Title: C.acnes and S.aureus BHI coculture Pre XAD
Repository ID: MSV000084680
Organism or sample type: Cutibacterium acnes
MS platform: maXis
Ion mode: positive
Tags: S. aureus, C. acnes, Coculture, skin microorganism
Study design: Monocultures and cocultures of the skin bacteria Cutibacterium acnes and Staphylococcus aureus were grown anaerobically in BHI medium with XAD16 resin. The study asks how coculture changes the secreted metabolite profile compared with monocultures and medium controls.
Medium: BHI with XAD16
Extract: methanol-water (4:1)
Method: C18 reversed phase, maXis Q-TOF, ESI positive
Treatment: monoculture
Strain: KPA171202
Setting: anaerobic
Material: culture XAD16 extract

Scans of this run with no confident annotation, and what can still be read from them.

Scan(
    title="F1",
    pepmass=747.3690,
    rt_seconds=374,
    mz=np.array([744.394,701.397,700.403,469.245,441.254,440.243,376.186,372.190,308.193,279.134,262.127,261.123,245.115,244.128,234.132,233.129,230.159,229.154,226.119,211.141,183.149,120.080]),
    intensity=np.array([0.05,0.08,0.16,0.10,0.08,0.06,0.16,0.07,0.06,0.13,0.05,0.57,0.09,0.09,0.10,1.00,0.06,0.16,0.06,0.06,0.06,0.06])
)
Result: Ion C39H51N6O9+, likely [M+H]+ of C39H50N6O9; structure open. This scan alone may not settle the call.
Peak assignments: 120.080 C8H10N+ | 183.149 C10H19N2O+ | 226.119 C10H16N3O3+ | 229.154 C11H21N2O3+ | 233.129 C13H17N2O2+ | 245.115 C11H13N6O+ | 261.123 C14H17N2O3+ | 308.193 C11H26N5O5+ | 376.186 C19H26N3O5+ | 469.245 C25H33N4O5+

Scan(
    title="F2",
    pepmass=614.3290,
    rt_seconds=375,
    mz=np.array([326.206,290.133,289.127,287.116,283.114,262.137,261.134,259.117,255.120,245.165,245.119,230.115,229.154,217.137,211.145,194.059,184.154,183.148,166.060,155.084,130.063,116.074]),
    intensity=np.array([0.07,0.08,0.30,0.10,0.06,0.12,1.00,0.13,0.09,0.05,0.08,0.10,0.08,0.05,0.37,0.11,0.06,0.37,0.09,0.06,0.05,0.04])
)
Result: Ion formula probably C30H44N7O7+.
Peak assignments: 194.059 C13H8NO+ | 211.145 C11H19N2O2+ | 229.154 C11H21N2O3+ | 230.115 C10H12N7+ | 245.165 C15H21N2O+ | 255.120 C9H15N6O3+ | 259.117 C12H19O6+ | 283.114 C10H15N6O4+ | 287.116 C17H13N5+• | 289.127 C13H21O7+

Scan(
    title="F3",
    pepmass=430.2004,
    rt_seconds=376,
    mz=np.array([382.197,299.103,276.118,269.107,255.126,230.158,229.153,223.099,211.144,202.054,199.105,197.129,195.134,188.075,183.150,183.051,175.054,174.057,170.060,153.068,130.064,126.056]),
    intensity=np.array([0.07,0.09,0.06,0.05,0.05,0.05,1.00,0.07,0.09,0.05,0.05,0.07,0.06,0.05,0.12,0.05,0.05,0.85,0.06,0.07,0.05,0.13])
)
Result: Ion formula probably C19H32N3O6S+.

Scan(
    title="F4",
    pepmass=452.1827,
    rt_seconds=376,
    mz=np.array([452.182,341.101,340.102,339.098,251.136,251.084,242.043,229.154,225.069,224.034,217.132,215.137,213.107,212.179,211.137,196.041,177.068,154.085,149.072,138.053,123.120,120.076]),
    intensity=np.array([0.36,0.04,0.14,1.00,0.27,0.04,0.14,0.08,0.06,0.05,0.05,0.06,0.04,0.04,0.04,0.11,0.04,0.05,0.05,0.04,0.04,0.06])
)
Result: Ion C19H31N3NaO6S+, likely [M+Na]+ of C19H31N3O6S; structure open. Class: Carboxylic acids and derivatives.
Peak assignments: 120.076 C3H10N3O2+ | 154.085 C6H13NNaO2+ | 213.107 C6H17N2O6+ | 215.137 C8H20N2NaO3+ | 217.132 C13H17N2O+ | 229.154 C11H21N2O3+ | 251.136 C11H20N2NaO3+ | 339.098 C13H20N2NaO5S+ | 452.182 C19H31N3NaO6S+ (precursor)

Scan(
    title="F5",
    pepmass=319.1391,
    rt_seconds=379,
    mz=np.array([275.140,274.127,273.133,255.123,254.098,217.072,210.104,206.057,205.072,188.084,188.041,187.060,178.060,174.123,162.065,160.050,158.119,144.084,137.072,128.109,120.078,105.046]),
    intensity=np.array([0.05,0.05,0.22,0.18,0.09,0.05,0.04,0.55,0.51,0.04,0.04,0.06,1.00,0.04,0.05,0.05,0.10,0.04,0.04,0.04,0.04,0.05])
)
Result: Ion C15H19N4O4+, likely [M+H]+ of C15H18N4O4; structure open. Class: Carboxylic acids and derivatives. This scan alone may not settle the call.
Peak assignments: 160.050 C8H6N3O+ | 205.072 C9H9N4O2+ | 206.057 C9H8N3O3+ | 217.072 C10H9N4O2+ | 255.123 C14H15N4O+

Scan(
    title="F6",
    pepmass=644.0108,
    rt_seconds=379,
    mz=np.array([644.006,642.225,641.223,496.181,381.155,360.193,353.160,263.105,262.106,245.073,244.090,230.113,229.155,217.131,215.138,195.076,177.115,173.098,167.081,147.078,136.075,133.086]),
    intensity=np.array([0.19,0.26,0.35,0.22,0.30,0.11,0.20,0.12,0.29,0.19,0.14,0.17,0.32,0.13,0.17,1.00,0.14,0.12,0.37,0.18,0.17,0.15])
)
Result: Low-mass fragments fit 167.081 C8H11N2O2+, 133.086 C6H13O3+.

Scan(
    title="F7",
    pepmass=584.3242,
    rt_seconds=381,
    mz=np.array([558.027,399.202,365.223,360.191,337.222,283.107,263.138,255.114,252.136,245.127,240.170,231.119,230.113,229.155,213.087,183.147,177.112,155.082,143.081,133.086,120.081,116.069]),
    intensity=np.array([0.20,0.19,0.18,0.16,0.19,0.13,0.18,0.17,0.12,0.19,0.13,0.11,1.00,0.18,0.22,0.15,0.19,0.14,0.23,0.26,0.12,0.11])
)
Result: Low-mass fragments fit 143.081 C6H11N2O2+, 133.086 C6H13O3+, 120.081 C8H10N+.

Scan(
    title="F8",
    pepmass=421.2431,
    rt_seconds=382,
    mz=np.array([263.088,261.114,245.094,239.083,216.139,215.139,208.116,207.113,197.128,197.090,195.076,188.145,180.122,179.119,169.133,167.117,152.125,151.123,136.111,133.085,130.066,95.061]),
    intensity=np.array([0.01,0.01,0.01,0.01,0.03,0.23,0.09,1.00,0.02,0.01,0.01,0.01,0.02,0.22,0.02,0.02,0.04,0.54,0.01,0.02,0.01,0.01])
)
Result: Ion C21H33N4O5+, likely [M+H]+ of C21H32N4O5; structure open. Class: Carboxylic acids and derivatives.
Peak assignments: 151.123 C9H15N2+ | 207.113 C11H15N2O2+ | 215.139 C10H19N2O3+

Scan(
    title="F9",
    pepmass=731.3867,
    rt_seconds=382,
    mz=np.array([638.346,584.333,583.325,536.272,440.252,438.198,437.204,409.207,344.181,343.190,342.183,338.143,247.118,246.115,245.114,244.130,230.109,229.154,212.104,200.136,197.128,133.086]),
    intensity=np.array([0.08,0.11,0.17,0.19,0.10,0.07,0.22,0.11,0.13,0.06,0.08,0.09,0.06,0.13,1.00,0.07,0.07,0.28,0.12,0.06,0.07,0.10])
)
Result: Not annotated.

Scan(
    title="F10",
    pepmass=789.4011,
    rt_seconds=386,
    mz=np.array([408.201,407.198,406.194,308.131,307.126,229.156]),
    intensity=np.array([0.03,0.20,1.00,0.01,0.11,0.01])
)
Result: Ion formula probably C36H58N6NaO12+.
Peak assignments: 307.126 C13H20N2NaO5+

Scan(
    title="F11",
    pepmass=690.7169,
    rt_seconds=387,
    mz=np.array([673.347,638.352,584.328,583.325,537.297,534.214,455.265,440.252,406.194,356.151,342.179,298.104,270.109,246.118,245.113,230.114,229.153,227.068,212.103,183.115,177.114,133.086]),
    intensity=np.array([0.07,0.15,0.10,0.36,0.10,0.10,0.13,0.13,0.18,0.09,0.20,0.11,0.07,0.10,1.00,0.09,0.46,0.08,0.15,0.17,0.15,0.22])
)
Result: Low-mass fragments fit 133.086 C6H13O3+.

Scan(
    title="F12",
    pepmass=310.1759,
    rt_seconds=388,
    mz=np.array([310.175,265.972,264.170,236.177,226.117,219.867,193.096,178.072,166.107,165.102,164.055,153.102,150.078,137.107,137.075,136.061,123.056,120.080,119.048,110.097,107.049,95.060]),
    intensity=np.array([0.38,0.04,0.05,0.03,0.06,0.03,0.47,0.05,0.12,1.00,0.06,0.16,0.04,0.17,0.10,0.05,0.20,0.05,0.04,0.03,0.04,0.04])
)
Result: Ion C15H24N3O4+, likely [M+H]+ of C15H23N3O4; structure open. Class: Carboxylic acids and derivatives.
Peak assignments: 95.060 C5H7N2+ | 120.080 C8H10N+ | 137.107 C8H13N2+ | 153.102 C8H13N2O+ | 165.102 C9H13N2O+ | 264.170 C14H22N3O2+ | 310.175 C15H24N3O4+ (precursor)

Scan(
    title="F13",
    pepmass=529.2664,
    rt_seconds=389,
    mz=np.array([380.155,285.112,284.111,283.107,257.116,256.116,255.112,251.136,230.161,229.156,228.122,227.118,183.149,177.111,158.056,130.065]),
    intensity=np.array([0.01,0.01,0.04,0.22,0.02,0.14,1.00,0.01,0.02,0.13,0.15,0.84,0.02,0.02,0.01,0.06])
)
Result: Ion formula probably C27H37N4O7+. This ion alone may not settle the call.
Peak assignments: 130.065 C9H8N+ | 227.118 C14H15N2O+ | 255.112 C15H15N2O2+ | 283.107 C16H15N2O3+

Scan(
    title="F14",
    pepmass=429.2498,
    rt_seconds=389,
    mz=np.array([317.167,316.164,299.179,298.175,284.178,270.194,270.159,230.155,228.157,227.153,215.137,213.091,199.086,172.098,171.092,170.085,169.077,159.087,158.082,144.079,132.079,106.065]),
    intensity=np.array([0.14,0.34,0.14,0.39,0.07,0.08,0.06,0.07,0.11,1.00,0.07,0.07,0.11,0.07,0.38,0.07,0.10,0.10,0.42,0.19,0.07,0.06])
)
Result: Ion formula probably C23H33N4O4+. This scan alone may not settle the call.

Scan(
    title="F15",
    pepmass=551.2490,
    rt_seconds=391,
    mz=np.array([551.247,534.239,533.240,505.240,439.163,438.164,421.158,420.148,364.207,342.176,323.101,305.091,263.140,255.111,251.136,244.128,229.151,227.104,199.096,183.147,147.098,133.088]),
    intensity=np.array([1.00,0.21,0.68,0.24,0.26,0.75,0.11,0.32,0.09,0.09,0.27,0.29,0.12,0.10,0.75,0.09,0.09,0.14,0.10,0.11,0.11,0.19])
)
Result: Precursor loses H2O to 533.240.
